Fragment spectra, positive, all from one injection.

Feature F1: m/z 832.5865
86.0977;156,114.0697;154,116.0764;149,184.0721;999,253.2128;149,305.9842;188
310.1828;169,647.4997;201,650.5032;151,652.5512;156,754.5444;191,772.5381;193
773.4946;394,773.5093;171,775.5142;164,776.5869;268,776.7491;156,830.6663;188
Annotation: Tentative composition C48H83NO8P+. Retention time: 2.7 min.

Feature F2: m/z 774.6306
83.9460;66,95.0851;79 C7H11+,124.9991;83 C2H6O4P+,141.8256;78,142.9452;71,164.0095;79
166.9828;73,169.2096;68,184.0726;999,185.0734;69,189.0062;86,200.1241;77
205.1070;76,216.9215;71,362.9271;68,731.4990;91,733.5120;176,772.5168;128
Annotation: A weak lead: PC O-36:1, C44H88NO7P, [M+H]+. This scan alone may not settle the call. (p = 0.62). Retention time: 4.2 min.

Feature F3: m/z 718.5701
87.0484;101,145.9964;66,146.9804;84,164.0112;93 C4H7NO4P+,165.0004;86,166.1208;103
179.1173;76,184.0737;999,185.0839;93,226.9819;74,239.9843;64,336.2452;64
339.1567;80,339.3068;86 C25H39+,342.8643;71,399.3426;89,568.0834;66,716.5576;70
Annotation: Tentative composition C40H81NO7P+. (p = 0.74). Retention time: 3.6 min.

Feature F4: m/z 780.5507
86.0966;222 C5H12N+,101.0962;140 C6H13O+,109.1018;136 C8H13+,146.9830;770,164.9896;304,184.0728;999
185.0792;153 C7H14NaO4+,225.1260;138,387.2905;227 C25H39O3+,446.3334;153,575.5020;190,576.5193;252
597.4846;699,598.4806;242,721.4785;777 C39H71NaO8P+,722.4769;406 C38H70NNaO8P+,733.5161;190 C41H75NaO7P+,780.5516;401 C42H80NNaO8P+ (precursor)
Annotation: Tentative composition C42H80NNaO8P+. (p = 0.90). Retention time: 3.4 min.

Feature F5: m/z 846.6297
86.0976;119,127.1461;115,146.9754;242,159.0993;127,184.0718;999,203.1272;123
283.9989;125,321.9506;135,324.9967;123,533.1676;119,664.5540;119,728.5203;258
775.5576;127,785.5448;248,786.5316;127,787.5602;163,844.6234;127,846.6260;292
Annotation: Precursor loses C3H9N to 787.5602. Retention time: 2.2 min.

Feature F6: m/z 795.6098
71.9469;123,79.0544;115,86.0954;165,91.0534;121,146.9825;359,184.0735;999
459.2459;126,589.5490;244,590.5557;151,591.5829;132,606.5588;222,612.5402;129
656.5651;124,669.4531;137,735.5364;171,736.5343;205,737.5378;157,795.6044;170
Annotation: Precursor loses C3H9N to 736.5343. By mass alone: 86.0954 C5H12N+, 79.0544 C6H7+. Retention time: 3.4 min.

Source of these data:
Instrument: maXis
Method: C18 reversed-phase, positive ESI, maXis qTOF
Run type: blank
Data set: Cross Sectional CF Sputum Samples
